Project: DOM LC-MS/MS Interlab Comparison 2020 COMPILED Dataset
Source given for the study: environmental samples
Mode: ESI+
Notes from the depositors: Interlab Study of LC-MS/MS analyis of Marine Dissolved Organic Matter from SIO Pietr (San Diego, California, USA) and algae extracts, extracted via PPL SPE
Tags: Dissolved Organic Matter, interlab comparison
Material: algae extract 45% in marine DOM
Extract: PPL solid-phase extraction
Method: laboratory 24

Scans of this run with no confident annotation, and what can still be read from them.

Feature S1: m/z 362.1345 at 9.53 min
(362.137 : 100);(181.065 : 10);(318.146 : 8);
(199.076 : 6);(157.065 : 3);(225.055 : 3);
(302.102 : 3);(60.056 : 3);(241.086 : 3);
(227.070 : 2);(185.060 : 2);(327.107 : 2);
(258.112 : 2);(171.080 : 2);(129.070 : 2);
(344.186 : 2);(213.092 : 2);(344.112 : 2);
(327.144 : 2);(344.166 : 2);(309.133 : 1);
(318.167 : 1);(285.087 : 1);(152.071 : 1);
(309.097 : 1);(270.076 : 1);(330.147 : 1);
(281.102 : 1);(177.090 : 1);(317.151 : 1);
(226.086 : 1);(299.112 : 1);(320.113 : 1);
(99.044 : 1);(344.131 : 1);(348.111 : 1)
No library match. Tentative formulas, best first: C17H20N3O6+ (80% of fragment height). Neutral losses: CO2 to 318.146. By mass alone: 152.071 C8H10NO2+, 129.070 C10H9+, 99.044 C5H7O2+.

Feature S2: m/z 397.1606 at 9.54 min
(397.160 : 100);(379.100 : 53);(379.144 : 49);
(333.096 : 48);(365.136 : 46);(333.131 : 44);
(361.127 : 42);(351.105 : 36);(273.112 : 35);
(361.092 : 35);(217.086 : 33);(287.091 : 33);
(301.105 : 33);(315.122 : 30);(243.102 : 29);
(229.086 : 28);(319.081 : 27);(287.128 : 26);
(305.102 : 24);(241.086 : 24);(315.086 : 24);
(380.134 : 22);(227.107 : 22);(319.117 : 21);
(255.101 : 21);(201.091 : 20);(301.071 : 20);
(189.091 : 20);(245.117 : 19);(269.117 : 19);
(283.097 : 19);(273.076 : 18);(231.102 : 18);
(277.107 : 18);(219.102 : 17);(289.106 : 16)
Probably not a sample metabolite as such: calcium adduct ion, CaC12H32NO9Na+.

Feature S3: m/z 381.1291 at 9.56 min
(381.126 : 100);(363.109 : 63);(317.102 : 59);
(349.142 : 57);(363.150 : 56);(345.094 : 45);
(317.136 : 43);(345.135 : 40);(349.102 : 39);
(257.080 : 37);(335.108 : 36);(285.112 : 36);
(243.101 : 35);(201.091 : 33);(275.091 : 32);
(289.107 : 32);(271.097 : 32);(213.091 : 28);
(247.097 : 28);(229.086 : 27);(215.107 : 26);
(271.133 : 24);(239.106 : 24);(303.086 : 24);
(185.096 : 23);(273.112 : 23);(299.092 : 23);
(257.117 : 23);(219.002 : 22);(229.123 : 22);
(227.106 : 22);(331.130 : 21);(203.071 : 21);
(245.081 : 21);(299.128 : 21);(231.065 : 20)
Tentative composition C17H21N2O8+. The call may need more than this one scan.
Peaks: m/z 381.126 C17H21N2O8+ precursor; m/z 303.086 C16H15O6+ loss of CH6N2O2; m/z 289.107 C16H17O5+ loss of CH4N2O3; m/z 275.091 C15H15O5+ loss of C2H6N2O3; m/z 273.112 C16H17O4+ loss of CH4N2O4; m/z 271.097 C16H15O4+ loss of CH6N2O4; m/z 257.117 C16H17O3+ loss of CH4N2O5; m/z 257.080 C15H13O4+ loss of C2H8N2O4; m/z 247.097 C14H15O4+ loss of C3H6N2O4; m/z 245.081 C14H13O4+ loss of C3H8N2O4; m/z 243.101 C15H15O3+ loss of C2H6N2O5; m/z 239.106 C16H15O2+ loss of CH6N2O6; m/z 231.065 C13H11O4+ loss of C4H10N2O4; m/z 229.123 C15H17O2+ loss of C2H4N2O6; m/z 229.086 C14H13O3+ loss of C3H8N2O5; m/z 227.106 C15H15O2+ loss of C2H6N2O6; m/z 215.107 C14H15O2+ loss of C3H6N2O6; m/z 213.091 C14H13O2+ loss of C3H8N2O6; m/z 203.071 C12H11O3+ loss of C5H10N2O5; m/z 201.091 C13H13O2+ loss of C4H8N2O6; m/z 185.096 C13H13O+ loss of C4H8N2O7
